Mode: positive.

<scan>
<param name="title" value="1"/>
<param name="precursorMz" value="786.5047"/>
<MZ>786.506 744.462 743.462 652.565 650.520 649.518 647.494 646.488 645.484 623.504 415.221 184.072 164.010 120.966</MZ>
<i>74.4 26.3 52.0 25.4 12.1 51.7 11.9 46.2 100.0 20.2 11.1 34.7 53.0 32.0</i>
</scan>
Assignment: The ion is C43H74NNaO8P+. RT = 12.2 min

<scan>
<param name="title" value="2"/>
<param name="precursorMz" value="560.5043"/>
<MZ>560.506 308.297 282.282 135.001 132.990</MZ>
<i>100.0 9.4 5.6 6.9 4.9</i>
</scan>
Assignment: Ion formula probably C36H66NO3+. RT = 12.5 min

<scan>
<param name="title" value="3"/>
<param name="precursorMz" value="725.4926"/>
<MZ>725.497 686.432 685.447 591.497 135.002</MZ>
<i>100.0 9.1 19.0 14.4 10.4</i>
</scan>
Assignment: Ion formula probably C41H72O8P+. What was isolated is the M+2 isotope of that ion. RT = 12.8 min

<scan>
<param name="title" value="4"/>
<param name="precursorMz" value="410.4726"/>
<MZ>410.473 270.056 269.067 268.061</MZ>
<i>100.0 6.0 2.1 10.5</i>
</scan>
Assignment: Ion formula probably C28H60N+. RT = 13.2 min

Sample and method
Source given for the study: food metagenome
Mass spectrometer: maXis
Material: sockeye
Dataset: GFOP - subsets - Qemistree
Repository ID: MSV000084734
